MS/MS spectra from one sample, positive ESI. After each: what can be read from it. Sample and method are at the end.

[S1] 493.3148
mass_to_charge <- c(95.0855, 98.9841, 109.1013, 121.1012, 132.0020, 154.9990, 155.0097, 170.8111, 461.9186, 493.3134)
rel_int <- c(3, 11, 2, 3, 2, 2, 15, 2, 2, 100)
label <- c("C7H11+", NA, "C8H13+", "C9H13+", NA, NA, NA, NA, NA, "C26H46NaO7+ (precursor)")
Call: Tentatively CC(C)(C)CC(C)(C)c1ccc(OCCOCCOCCOCCOCCOCCO)cc1 (C26H46O7, [M+Na]+). This ion alone may not settle the call. RT 383 s.

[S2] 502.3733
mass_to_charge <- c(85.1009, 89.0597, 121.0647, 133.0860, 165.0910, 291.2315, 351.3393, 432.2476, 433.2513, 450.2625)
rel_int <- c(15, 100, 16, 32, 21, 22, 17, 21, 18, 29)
label <- c("C6H13+", NA, "C8H9O+", NA, "C10H13O2+", NA, NA, NA, NA, NA)
Call: Tentatively CCCCCCCCCc1ccc(OCCOCCOCCOCCOCCOCCO)cc1 (C27H48O7, [M+NH4]+). RT 408 s.
Candidates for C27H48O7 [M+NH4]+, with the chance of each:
  CCCCCCCCCc1ccc(OCCOCCOCCOCCOCCOCCO)cc1, p=59%
  none of these, p=41%

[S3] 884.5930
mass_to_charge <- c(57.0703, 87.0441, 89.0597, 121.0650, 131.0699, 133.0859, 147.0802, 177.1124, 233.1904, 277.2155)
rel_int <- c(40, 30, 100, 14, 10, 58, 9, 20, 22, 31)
label <- c("C4H9+", "C4H7O2+", "C4H9O2+", "C8H9O+", "C6H11O3+", "C6H13O3+", "C10H11O+", "C8H17O4+", "C16H25O+", "C18H29O2+")
Call: Tentatively CC(C)(C)CC(C)(C)c1ccc(OCCOCCOCCOCCOCCOCCOCCOCCOCCOCCOCCOCCOCCOCCOCCO)cc1 (C44H82O16, [M+NH4]+). Class: Benzene and substituted derivatives. RT 378 s.
Candidates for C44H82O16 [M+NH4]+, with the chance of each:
  CC(C)(C)CC(C)(C)c1ccc(OCCOCCOCCOCCOCCOCCOCCOCCOCCOCCOCCOCCOCCOCCOCCO)cc1, p=64%
  none of these, p=36%

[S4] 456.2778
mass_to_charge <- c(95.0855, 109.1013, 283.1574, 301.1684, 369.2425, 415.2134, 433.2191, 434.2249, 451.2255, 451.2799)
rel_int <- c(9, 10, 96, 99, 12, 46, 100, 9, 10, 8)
label <- c("C7H11+", "C8H13+", "C12H27O5S+", NA, "C19H38NaO3S+", NA, NA, NA, NA, NA)
Call: Best ion formula, uncertain: C22H43NNaO5S+. This ion alone may not settle the call. RT 402 s.

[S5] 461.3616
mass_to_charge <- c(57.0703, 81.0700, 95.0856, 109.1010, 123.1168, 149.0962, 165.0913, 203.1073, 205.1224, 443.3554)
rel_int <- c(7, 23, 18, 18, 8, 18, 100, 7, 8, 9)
label <- c("C4H9+", "C6H9+", "C7H11+", "C8H13+", "C9H15+", "C10H13O+", "C10H13O2+", "C13H15O2+", "C13H17O2+", NA)
Call: [M+H]+ of C29H48O4; a weak lead is 13'-carboxy-alpha-tocopherol, Cc1c(C)c2c(c(C)c1O)CCC(C)(CCCC(C)CCCC(C)CCCC(C)C(=O)O)O2 or something close to it. Class: Prenol lipids. RT 421 s.
Candidates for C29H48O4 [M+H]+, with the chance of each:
  13'-carboxy-alpha-tocopherol, Cc1c(C)c2c(c(C)c1O)CCC(C)(CCCC(C)CCCC(C)CCCC(C)C(=O)O)O2, p=53%
  none of these, p=47%

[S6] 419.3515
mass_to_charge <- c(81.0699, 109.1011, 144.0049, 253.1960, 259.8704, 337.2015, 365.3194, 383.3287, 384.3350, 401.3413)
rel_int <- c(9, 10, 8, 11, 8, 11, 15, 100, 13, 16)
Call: C27H47O3+; most likely C27H46O3 as [M+H]+. No structure assigned. RT 424 s.

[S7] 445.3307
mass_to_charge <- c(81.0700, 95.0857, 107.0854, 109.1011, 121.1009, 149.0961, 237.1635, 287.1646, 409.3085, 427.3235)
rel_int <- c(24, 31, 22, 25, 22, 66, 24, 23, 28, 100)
label <- c("C6H9+", "C7H11+", "C8H11+", "C8H13+", "C9H13+", "C10H13O+", "C18H21+", "C18H23O3+", "C28H41O2+", NA)
Call: Composition C28H45O4+; not identified further. RT 363 s.

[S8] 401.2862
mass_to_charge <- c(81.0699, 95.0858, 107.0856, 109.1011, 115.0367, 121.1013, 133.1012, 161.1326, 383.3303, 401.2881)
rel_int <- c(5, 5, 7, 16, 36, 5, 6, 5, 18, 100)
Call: Fragments with one fitting formula: 161.1326 C12H17+, 133.1012 C10H13+, 121.1013 C9H13+, 109.1011 C8H13+, 107.0856 C8H11+, 95.0858 C7H11+, 81.0699 C6H9+. RT 360 s.

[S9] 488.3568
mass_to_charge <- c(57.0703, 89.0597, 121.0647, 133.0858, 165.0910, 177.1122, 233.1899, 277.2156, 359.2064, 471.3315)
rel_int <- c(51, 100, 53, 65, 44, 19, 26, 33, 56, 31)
label <- c("C4H9+ from *C(C)(C)C", NA, "C8H9O+", NA, "C10H13O2+", NA, "C16H25O+ from *CCOc1ccc(C(C)(C)CC(C)(C)C)cc1", NA, "C18H31O7+ from *c1ccc(OCCOCCOCCOCCOCCOCCO)cc1", "C26H47O7+")
Call: Likely CC(C)(C)CC(C)(C)c1ccc(OCCOCCOCCOCCOCCOCCO)cc1 (C26H46O7, [M+NH4]+). Class: Benzene and substituted derivatives. RT 381 s.
Candidates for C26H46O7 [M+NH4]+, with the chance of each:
  CC(C)(C)CC(C)(C)c1ccc(OCCOCCOCCOCCOCCOCCO)cc1, p=78%
  none of these, p=22%

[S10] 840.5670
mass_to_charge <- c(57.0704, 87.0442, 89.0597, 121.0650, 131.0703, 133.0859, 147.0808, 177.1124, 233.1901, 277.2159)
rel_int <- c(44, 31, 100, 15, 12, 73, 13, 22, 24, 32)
label <- c("C4H9+", "C4H7O2+", "C4H9O2+", "C8H9O+", "C6H11O3+", "C6H13O3+", "C10H11O+", "C8H17O4+", "C16H25O+", "C18H29O2+")
Call: C42H82NO15+; most likely C42H78O15 as [M+NH4]+. No structure assigned. RT 379 s.
Candidates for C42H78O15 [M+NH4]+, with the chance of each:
  Triton X-100.14, CC(C)(C)CC(C)(C)c1ccc(OCCOCCOCCOCCOCCOCCOCCOCCOCCOCCOCCOCCOCCOCCO)cc1, p=30%
  CCCCCCCCc1ccc(OCCOCCOCCOCCOCCOCCOCCOCCOCCOCCOCCOCCOCCOCCO)cc1, p=15%
  none of these, p=55%

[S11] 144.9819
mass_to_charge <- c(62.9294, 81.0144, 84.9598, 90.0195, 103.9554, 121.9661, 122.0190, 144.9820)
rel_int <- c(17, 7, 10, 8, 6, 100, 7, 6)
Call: Reads as inorganic or metal-containing ion. RT 419 s.

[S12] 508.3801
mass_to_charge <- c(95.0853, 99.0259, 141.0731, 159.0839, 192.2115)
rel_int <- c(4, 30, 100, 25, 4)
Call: Candidate ion formulas, none certain: C30H54NO3S+ 0.10. RT 458 s.

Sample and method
Organism: Rattus norvegicus
MS platform: maXis
Preparation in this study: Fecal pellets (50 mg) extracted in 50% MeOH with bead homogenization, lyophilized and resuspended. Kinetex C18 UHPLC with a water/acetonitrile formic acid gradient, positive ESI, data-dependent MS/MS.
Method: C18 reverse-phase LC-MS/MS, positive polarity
Material: feces
Study: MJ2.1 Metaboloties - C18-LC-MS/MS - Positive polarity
